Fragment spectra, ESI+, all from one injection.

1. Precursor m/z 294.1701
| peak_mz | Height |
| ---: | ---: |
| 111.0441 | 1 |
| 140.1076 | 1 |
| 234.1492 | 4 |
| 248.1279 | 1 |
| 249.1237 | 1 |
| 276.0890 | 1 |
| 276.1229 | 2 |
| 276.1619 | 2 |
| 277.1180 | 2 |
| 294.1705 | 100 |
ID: Ion formula C16H24NO4+; adduct and structure open. A better scan would help confirm this. Elutes at 1.9 min.

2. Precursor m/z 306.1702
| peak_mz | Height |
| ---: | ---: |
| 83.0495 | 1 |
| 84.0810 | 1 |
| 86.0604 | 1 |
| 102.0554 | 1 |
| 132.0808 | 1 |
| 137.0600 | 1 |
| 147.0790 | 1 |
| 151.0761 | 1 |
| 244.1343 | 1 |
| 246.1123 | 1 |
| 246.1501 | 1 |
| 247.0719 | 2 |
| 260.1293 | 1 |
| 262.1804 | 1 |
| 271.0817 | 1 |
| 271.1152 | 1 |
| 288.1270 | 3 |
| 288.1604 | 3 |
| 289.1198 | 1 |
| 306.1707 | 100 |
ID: Ion formula probably C17H24NO4+. Elutes at 2.0 min.
Peak formulas, by exact mass: 306.1707 C17H24NO4+ (precursor); 288.1604 C17H22NO3+ loss of H2O; 262.1804 C16H24NO2+ loss of CO2; 260.1293 C15H18NO3+ loss of C2H6O; 246.1501 C15H20NO2+ loss of C2H4O2; 246.1123 C14H16NO3+ loss of C3H8O; 244.1343 C15H18NO2+ loss of C2H6O2; 151.0761 C9H11O2+ loss of C8H13NO2; 137.0600 C8H9O2+ loss of C9H15NO2; 132.0808 C9H10N+ loss of C8H14O4; 102.0554 C4H8NO2+; 86.0604 C4H8NO+; 84.0810 C5H10N+; 83.0495 C5H7O+

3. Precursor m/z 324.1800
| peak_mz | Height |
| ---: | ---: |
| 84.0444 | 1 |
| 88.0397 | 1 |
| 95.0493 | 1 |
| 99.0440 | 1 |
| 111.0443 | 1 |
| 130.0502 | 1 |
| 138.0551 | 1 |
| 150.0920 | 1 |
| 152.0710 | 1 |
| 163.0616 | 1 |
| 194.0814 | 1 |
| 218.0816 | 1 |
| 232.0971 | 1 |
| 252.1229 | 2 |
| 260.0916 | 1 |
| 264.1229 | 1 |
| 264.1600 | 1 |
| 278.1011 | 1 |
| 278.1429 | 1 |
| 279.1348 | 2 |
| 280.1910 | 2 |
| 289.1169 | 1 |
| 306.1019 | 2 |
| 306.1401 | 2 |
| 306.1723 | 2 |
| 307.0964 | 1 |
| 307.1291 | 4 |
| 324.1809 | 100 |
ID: Ion formula probably C17H26NO5+. Another ion of the same compound would help confirm this. Elutes at 2.0 min.

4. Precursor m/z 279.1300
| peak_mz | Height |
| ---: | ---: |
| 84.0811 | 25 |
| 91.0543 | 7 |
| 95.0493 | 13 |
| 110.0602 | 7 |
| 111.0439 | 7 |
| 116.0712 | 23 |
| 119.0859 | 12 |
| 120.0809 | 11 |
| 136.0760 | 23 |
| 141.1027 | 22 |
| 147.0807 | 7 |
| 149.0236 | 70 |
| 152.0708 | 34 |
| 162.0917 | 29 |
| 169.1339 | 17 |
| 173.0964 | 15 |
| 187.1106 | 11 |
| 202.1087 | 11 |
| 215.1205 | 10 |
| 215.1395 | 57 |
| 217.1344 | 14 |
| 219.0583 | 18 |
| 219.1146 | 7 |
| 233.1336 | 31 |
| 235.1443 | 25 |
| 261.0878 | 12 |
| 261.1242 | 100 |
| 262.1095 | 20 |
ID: Fragments with one fitting formula: 169.1339 C9H17N2O+, 152.0708 C8H10NO2+, 141.1027 C7H13N2O+, 136.0760 C8H10NO+, 120.0809 C8H10N+, 119.0859 C9H11+, 116.0712 C5H10NO2+, 111.0439 C6H7O2+, 110.0602 C6H8NO+, 95.0493 C6H7O+, 91.0543 C7H7+, 84.0811 C5H10N+. Commonly read as 136.0760 (tyrosine immonium), 84.0811 (lysine or pipecolate immonium), though other structures fit. No formula scored well. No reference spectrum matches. Elutes at 1.9 min.

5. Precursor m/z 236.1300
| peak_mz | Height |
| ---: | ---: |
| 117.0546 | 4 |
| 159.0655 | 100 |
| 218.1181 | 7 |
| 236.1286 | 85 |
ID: Ion formula probably C13H18NO3+. Elutes at 1.8 min.

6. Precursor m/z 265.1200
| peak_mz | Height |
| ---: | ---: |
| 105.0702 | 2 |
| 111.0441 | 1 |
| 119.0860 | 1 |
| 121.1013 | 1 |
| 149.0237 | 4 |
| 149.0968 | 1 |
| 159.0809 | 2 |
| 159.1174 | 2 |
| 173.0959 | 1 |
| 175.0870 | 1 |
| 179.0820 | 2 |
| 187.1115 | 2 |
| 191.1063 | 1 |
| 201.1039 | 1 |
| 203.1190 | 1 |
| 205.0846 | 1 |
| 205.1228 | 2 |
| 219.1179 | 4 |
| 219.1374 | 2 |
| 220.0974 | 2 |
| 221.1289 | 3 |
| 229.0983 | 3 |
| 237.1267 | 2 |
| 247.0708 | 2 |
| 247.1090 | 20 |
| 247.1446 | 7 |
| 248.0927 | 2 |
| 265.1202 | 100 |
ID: Ion formula probably C13H17N2O4+. Elutes at 1.9 min.
Peak formulas, by exact mass: 265.1202 C13H17N2O4+ (precursor); 248.0927 C13H14NO4+ loss of NH3; 247.1090 C13H15N2O3+ loss of H2O; 229.0983 C13H13N2O2+ loss of 2 H2O; 221.1289 C12H17N2O2+ loss of CO2; 220.0974 C12H14NO3+ loss of CH3NO; 203.1190 C12H15N2O+ loss of CH2O3; 191.1063 C12H15O2+ loss of CH2N2O2; 179.0820 C9H11N2O2+ loss of C4H6O2; 175.0870 C10H11N2O+ loss of C3H6O3; 173.0959 C12H13O+ loss of CH4N2O3; 159.1174 C12H15+ loss of CH2N2O4; 159.0809 C11H11O+ loss of C2H6N2O3; 149.0968 C10H13O+ loss of C3H4N2O3; 149.0237 C8H5O3+ loss of C5H12N2O; 121.1013 C9H13+ loss of C4H4N2O4; 119.0860 C9H11+ loss of C4H6N2O4; 111.0441 C6H7O2+ loss of C7H10N2O2; 105.0702 C8H9+ loss of C5H8N2O4

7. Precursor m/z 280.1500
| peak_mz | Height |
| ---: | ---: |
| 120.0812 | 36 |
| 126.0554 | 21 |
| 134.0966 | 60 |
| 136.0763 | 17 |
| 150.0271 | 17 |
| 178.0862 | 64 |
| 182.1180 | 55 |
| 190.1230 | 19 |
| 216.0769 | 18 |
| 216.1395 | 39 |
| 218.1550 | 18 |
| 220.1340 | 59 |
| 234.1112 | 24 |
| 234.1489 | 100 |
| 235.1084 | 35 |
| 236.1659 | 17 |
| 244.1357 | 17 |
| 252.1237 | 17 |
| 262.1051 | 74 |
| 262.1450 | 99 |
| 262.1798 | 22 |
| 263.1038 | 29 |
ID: Fragments with one fitting formula: 136.0763 C8H10NO+, 120.0812 C8H10N+. Commonly read as 136.0763 (tyrosine immonium), 120.0812 (phenylalanine immonium), though other structures fit. No formula scored well. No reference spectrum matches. Elutes at 1.8 min.

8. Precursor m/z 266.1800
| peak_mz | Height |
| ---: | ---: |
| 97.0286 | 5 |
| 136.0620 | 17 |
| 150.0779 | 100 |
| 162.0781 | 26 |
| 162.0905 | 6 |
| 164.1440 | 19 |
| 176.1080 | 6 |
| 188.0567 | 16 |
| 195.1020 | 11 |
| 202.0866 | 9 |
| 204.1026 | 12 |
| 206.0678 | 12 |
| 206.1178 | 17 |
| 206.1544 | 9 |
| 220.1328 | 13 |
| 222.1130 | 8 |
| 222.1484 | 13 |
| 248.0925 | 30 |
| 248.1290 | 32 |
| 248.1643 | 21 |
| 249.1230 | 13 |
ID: No formula scored well. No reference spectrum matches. Elutes at 2.0 min.

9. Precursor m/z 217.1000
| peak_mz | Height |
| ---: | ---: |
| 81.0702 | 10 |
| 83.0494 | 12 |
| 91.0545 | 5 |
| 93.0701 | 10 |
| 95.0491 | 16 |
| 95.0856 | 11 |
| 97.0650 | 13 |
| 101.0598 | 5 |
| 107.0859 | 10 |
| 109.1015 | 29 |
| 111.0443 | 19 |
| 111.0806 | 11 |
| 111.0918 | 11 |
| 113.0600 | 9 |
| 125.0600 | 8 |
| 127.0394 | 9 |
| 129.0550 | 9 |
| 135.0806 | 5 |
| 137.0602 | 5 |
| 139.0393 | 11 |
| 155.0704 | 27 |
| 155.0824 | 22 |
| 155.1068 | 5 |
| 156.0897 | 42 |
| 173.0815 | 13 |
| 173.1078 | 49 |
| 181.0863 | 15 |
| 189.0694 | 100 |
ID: Neutral losses: C2H4 to 189.0694. Fragments with one fitting formula: 155.1068 C9H15O2+, 125.0600 C7H9O2+, 113.0600 C6H9O2+, 111.0918 C6H11N2+, 111.0806 C7H11O+, 111.0443 C6H7O2+, 109.1015 C8H13+, 107.0859 C8H11+, 101.0598 C5H9O2+, 97.0650 C6H9O+, 95.0856 C7H11+, 95.0491 C6H7O+, 93.0701 C7H9+, 91.0545 C7H7+, 83.0494 C5H7O+, 81.0702 C6H9+. No formula scored well. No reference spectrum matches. Elutes at 1.9 min.

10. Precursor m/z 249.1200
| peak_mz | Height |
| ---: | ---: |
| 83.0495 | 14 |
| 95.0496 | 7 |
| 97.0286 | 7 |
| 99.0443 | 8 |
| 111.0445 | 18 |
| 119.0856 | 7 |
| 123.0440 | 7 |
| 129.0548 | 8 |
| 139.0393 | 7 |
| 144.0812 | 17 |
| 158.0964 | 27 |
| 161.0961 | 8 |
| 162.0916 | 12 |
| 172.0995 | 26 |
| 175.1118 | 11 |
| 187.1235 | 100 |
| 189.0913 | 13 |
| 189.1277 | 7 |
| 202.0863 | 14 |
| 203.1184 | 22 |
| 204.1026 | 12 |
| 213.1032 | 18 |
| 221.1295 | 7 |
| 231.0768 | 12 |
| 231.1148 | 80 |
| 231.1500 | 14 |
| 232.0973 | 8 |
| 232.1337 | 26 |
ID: Fragments with one fitting formula: 139.0393 C7H7O3+, 129.0548 C6H9O3+, 123.0440 C7H7O2+, 119.0856 C9H11+, 111.0445 C6H7O2+, 99.0443 C5H7O2+, 97.0286 C5H5O2+, 95.0496 C6H7O+, 83.0495 C5H7O+. No formula scored well. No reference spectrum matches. Elutes at 1.9 min.

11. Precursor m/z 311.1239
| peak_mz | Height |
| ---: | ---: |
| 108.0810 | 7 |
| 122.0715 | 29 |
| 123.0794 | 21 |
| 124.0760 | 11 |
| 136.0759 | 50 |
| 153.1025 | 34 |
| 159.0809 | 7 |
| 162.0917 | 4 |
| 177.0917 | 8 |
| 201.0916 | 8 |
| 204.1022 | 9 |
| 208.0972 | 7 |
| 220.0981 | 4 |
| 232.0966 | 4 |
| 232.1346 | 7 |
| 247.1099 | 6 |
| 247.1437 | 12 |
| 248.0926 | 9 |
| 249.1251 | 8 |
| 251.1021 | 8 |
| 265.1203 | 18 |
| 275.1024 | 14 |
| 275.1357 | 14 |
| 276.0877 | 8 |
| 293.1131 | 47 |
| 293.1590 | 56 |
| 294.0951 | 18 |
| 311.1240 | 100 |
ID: C14H19N2O6+; most likely C14H18N2O6 as [M+H]+. No structure assigned. Elutes at 1.9 min.
Peak formulas, by exact mass: 311.1240 C14H19N2O6+ (precursor); 293.1131 C14H17N2O5+ loss of H2O; 276.0877 C14H14NO5+ loss of H2O + NH3; 275.1024 C14H15N2O4+ loss of 2 H2O; 251.1021 C12H15N2O4+ loss of C2H4O2; 248.0926 C13H14NO4+ loss of CH5NO2; 232.0966 C13H14NO3+ loss of CH5NO3; 220.0981 C12H14NO3+ loss of C2H5NO3; 208.0972 C11H14NO3+ loss of C3H5NO3; 204.1022 C12H14NO2+ loss of C2H5NO4; 201.0916 C13H13O2+ loss of CH6N2O4; 177.0917 C11H13O2+ loss of C3H6N2O4; 162.0917 C10H12NO+ loss of C4H7NO5; 159.0809 C11H11O+ loss of C3H8N2O5; 153.1025 C8H13N2O+ loss of C6H6O5; 136.0759 C8H10NO+ loss of C6H9NO5; 124.0760 C7H10NO+ loss of C7H9NO5; 108.0810 C7H10N+

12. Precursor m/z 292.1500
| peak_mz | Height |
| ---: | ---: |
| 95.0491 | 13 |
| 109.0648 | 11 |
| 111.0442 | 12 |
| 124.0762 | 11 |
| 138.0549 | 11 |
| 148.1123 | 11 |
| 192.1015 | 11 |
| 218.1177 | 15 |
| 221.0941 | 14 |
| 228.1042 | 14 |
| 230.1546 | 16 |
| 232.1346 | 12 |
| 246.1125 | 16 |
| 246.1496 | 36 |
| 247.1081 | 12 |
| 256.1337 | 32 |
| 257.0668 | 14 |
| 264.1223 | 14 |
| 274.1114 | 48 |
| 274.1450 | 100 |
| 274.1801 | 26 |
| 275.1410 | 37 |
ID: Fragments with one fitting formula: 148.1123 C10H14N+, 138.0549 C7H8NO2+, 124.0762 C7H10NO+, 111.0442 C6H7O2+, 109.0648 C7H9O+, 95.0491 C6H7O+. No formula scored well. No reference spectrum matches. Elutes at 2.0 min.

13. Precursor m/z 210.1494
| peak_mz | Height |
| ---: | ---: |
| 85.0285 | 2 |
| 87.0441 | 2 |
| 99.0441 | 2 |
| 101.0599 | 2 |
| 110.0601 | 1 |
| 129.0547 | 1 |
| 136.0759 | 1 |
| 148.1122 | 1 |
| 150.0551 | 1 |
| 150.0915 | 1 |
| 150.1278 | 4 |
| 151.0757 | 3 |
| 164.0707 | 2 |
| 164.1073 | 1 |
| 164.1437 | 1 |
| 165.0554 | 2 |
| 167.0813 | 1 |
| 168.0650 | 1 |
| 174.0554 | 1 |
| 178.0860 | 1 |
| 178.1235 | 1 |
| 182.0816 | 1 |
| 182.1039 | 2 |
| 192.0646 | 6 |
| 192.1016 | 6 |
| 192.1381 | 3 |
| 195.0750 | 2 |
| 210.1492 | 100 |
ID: Ion formula probably C12H20NO2+. Elutes at 1.9 min.
Peak formulas, by exact mass: 210.1492 C12H20NO2+ (precursor); 192.1381 C12H18NO+ loss of H2O; 178.1235 C11H16NO+ loss of CH4O; 164.1437 C11H18N+ loss of CH2O2; 164.1073 C10H14NO+ loss of C2H6O; 151.0757 C9H11O2+ loss of C3H9N; 150.1278 C10H16N+ loss of C2H4O2; 150.0915 C9H12NO+ loss of C3H8O; 148.1122 C10H14N+ loss of C2H6O2; 136.0759 C8H10NO+ loss of C4H10O; 110.0601 C6H8NO+ loss of C6H12O; 101.0599 C5H9O2+ loss of C7H11N; 99.0441 C5H7O2+ loss of C7H13N; 87.0441 C4H7O2+ loss of C8H13N; 85.0285 C4H5O2+ loss of C8H15N

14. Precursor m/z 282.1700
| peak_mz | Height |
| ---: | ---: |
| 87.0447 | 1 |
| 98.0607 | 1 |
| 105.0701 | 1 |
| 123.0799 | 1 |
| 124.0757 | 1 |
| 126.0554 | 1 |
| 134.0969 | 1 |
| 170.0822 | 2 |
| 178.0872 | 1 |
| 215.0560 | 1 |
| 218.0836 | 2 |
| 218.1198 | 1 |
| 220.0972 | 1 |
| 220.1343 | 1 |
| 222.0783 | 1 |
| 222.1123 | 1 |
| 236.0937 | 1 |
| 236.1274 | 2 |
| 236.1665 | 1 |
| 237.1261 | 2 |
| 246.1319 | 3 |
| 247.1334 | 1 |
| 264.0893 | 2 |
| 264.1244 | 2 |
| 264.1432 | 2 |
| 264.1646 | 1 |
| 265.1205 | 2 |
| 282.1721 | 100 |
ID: Neutral losses: C2H6O to 236.1274. Fragments with one fitting formula: 134.0969 C9H12N+, 126.0554 C6H8NO2+, 124.0757 C7H10NO+, 105.0701 C8H9+, 87.0447 C4H7O2+. No formula scored well. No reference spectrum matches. Elutes at 1.8 min.

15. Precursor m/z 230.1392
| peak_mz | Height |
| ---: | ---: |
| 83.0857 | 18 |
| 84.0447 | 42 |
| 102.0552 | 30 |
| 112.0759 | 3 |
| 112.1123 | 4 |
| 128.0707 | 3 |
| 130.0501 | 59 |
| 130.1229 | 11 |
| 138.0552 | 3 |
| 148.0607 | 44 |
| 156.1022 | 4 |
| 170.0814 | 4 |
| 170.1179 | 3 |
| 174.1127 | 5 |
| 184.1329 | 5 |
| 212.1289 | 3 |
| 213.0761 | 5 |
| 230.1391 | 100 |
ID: [M+H]+ of C11H19NO4, probably 2-(cyclohexylamino)pentanedioic acid, O=C(O)CCC(NC1CCCCC1)C(=O)O. Elutes at 1.9 min.
Peak formulas, by exact mass: 230.1391 C11H20NO4+ (precursor); 212.1289 C11H18NO3+ loss of H2O; 184.1329 C10H18NO2+ loss of CH2O2; 174.1127 C8H16NO3+ loss of C3H4O; 170.1179 C9H16NO2+ (piece *CC(NC1CCCCC1)C(=O)O); 170.0814 C8H12NO3+ loss of C3H8O; 156.1022 C8H14NO2+ (piece *C(NC1CCCCC1)C(=O)O); 148.0607 C5H10NO4+ (piece *NC(CCC(=O)O)C(=O)O); 130.1229 C7H16NO+ loss of C4H4O3; 130.0501 C5H8NO3+ loss of C6H12O; 128.0707 C6H10NO2+ loss of C5H10O2; 112.1123 C7H14N+ loss of C4H6O4; 112.0759 C6H10NO+ loss of C5H10O3; 102.0552 C4H8NO2+ loss of C7H12O2; 84.0447 C4H6NO+ loss of C7H14O3; 83.0857 C6H11+ (piece *C1CCCCC1)
Chance of each structure for C11H19NO4 [M+H]+: 2-(cyclohexylamino)pentanedioic acid, O=C(O)CCC(NC1CCCCC1)C(=O)O 0.73; something else 0.27

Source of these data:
Source given for the study: environmental samples
Acquired on: Q Exactive
Sample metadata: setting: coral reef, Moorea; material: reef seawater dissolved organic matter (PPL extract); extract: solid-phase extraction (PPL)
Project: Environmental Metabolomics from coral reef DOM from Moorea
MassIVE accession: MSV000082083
